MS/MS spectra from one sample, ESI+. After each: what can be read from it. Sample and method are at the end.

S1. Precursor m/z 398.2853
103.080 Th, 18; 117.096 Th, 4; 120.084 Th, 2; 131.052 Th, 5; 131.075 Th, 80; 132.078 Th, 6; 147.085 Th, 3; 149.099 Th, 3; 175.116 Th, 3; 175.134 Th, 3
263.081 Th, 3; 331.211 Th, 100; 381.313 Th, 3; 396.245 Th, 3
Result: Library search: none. Ranked ion formulas (unconfirmed): C21H40N3O2S+ (69% of fragment height). RT = 271 s

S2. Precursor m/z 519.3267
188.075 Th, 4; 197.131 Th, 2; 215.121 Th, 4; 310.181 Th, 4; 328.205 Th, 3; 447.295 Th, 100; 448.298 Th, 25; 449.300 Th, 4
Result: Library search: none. Ranked ion formulas (unconfirmed): C29H47N2O4S+ (94% of fragment height). RT = 312 s

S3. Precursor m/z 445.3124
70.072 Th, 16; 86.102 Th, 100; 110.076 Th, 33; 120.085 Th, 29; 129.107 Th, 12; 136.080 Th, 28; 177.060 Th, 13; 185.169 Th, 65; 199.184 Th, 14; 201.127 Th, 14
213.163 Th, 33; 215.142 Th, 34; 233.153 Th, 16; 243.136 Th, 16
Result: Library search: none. No confident formula. RT = 198 s

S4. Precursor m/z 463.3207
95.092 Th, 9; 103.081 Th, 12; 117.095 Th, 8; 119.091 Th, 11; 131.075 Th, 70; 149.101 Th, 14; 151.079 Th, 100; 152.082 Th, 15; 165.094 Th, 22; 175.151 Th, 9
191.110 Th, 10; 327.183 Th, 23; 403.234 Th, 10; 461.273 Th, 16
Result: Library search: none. No confident formula. RT = 431 s

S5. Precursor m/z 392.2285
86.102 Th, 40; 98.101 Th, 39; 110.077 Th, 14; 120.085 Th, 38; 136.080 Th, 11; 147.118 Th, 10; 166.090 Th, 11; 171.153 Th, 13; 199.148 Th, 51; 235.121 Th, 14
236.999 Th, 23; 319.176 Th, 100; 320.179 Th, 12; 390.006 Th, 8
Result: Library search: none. No confident formula. RT = 214 s

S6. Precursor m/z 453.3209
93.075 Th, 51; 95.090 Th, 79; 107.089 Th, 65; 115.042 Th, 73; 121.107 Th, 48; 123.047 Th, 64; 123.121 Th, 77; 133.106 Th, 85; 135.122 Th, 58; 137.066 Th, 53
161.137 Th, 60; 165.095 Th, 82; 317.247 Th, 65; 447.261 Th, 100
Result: Best ion formula, uncertain: C24H46NaO6+. This scan alone may not settle the call. RT = 422 s

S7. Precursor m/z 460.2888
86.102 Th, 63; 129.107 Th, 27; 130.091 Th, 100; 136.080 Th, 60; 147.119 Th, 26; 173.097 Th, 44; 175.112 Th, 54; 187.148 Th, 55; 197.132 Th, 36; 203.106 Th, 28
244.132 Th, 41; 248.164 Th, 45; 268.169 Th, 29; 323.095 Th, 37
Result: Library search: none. No confident formula. RT = 203 s

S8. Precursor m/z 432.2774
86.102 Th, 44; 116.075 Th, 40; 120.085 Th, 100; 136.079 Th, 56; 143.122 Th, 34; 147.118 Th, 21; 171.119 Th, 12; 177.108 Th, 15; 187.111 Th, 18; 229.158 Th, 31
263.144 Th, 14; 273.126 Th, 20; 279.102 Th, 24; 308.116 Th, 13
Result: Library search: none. No confident formula. RT = 234 s

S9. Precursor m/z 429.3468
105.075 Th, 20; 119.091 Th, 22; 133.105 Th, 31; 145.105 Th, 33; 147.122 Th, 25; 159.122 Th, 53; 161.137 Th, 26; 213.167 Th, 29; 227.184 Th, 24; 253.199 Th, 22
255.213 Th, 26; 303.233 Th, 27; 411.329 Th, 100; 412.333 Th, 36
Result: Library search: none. No confident formula. RT = 387 s

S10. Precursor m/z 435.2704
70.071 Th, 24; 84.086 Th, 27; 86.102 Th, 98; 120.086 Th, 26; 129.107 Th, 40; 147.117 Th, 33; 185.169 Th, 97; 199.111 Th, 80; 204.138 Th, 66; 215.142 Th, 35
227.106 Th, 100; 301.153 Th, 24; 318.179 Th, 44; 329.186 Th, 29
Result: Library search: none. No confident formula. RT = 202 s

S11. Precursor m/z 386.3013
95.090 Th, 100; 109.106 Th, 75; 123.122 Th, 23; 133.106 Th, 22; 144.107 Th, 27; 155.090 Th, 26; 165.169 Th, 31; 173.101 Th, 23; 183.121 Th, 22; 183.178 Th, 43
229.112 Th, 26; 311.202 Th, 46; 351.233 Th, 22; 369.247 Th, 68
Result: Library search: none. No confident formula. RT = 336 s

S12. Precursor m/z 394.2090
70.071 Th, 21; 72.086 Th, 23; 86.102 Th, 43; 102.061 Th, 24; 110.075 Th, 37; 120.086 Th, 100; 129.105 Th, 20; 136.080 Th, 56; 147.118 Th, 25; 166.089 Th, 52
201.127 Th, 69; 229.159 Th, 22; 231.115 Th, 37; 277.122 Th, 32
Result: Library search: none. No confident formula. RT = 201 s

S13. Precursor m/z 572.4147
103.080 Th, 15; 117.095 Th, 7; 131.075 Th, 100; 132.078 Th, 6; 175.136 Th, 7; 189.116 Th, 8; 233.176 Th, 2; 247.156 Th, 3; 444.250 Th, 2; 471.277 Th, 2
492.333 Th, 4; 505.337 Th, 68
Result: Best ion formula, uncertain: C31H58NO8+. This spectrum alone may not be enough to confirm it. RT = 331 s

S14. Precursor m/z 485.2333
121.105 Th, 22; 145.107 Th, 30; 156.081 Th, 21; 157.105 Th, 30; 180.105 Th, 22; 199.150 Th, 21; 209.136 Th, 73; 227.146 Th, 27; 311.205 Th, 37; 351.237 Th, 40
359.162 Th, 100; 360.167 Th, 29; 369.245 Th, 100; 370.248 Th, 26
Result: Best ion formula, uncertain: C24H38O8P+. RT = 276 s

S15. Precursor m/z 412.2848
107.091 Th, 16; 133.105 Th, 18; 135.121 Th, 14; 147.121 Th, 21; 149.137 Th, 17; 161.136 Th, 13; 175.153 Th, 15; 215.183 Th, 16; 221.156 Th, 14 (C14H21O2+ loss of C12H17NO); 247.173 Th, 16 (C16H23O2+ loss of C10H15NO)
275.204 Th, 12 (C18H27O2+ loss of C8H11NO); 355.266 Th, 12 (C24H35O2+ loss of C2H3NO); 357.282 Th, 100 (C24H37O2+ loss of C2HNO); 358.286 Th, 22
Result: Best ion formula, uncertain: C26H38NO3+. This spectrum alone may not be enough to confirm it. RT = 376 s

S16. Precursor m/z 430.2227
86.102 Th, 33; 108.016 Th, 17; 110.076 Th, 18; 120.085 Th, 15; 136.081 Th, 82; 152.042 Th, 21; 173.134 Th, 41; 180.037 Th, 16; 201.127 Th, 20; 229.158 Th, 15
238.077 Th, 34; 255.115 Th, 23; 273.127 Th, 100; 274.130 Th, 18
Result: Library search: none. No confident formula. RT = 218 s

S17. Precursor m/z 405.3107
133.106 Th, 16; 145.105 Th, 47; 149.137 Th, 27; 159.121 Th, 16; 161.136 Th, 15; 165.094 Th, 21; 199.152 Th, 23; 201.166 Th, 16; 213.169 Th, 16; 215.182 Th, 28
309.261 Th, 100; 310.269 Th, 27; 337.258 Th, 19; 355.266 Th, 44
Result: Best ion formula, uncertain: C27H42NaO+. This ion alone may not settle the call. Some main peaks are unassigned, so the spectrum may be mixed. RT = 410 s

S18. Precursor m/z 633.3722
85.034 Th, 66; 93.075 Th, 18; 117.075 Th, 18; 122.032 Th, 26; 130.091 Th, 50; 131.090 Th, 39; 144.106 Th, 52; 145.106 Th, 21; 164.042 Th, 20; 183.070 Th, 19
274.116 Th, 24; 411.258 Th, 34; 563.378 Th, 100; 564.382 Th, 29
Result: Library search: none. No confident formula. RT = 367 s

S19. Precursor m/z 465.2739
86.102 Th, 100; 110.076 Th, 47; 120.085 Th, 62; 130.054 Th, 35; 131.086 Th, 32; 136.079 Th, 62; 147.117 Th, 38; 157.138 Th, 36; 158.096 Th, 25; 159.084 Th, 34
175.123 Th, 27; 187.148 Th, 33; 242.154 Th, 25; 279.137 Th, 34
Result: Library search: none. No confident formula. RT = 200 s

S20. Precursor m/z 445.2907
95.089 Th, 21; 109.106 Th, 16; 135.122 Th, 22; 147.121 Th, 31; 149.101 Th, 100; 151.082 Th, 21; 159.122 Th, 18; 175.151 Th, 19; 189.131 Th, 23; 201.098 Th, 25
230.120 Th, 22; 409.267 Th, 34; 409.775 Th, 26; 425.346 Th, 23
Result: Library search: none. No confident formula. Mass differences fit 2 H2O to 409.267. RT = 417 s

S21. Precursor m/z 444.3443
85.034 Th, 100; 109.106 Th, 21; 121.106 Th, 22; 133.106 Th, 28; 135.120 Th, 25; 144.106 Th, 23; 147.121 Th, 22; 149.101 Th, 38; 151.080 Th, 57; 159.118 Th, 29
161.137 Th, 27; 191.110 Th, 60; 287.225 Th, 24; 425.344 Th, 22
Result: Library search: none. No confident formula. RT = 365 s

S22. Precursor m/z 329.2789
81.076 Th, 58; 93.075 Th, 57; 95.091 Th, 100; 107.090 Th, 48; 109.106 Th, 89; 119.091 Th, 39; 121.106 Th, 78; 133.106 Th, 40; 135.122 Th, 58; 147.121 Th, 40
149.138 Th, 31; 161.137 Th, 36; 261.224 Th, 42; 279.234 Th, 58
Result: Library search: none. No confident formula. RT = 400 s

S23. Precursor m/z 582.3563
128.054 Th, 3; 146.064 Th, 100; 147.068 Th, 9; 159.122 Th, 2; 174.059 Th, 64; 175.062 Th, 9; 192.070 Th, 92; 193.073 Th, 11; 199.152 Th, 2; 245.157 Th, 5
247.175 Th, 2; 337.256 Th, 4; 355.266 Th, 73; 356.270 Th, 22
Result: Best ion formula, uncertain: C30H50N3O6S+. What was isolated is the M+2 isotope of that ion. RT = 379 s

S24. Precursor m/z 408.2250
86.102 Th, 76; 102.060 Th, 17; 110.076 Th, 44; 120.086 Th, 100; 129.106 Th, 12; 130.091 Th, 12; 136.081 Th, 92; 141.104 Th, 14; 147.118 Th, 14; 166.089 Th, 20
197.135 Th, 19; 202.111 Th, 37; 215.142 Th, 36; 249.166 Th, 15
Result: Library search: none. No confident formula. RT = 221 s

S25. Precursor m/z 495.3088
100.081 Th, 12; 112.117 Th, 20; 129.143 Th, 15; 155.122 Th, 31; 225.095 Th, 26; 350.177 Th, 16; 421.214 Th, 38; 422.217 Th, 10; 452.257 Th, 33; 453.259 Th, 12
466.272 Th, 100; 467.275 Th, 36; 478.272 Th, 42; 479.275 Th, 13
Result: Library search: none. Ranked ion formulas (unconfirmed): C26H43N2O7+ (68% of fragment height). RT = 198 s

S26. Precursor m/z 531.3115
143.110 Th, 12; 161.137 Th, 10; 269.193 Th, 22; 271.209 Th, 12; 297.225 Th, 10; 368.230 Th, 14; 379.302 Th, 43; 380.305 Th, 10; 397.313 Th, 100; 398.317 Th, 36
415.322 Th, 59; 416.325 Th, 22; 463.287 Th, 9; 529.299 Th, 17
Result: Best ion formula, uncertain: C27H48O8P+. This scan alone may not settle the call. RT = 289 s

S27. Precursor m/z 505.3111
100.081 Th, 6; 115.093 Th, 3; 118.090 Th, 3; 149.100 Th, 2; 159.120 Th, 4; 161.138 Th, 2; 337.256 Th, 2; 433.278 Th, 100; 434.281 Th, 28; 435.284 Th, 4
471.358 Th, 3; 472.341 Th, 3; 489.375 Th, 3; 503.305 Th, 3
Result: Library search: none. Ranked ion formulas (unconfirmed): C28H45N2O4S+ (58% of fragment height). RT = 299 s

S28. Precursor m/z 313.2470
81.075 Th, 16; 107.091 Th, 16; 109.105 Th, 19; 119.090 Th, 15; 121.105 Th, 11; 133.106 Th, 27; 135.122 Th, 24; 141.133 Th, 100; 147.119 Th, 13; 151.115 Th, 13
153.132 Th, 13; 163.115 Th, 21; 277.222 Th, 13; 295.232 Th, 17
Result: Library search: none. No confident formula. RT = 322 s

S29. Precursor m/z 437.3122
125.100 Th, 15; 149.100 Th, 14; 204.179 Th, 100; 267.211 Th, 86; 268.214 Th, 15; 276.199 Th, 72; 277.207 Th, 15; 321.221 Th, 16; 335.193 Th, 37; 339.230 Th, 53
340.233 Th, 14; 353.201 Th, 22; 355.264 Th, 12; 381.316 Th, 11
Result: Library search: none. No confident formula. RT = 329 s

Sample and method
Organism or sample type: Mus musculus
Mass spectrometer: impact
Preparation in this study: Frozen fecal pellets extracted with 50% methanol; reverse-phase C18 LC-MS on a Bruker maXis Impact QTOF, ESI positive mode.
Sample metadata: health: Chagas disease (infected); time: day 90 post-infection; treatment: Trypanosoma cruzi infection (CL+Luc); latitude and longitude as deposited: 32.84 N, 117.26 W; infection phase: post; extract: 50% methanol; material: feces; method: LC-MS C18 positive ESI, maXis Impact
Keywords: Chagas, fecal, Trypanosoma cruzi
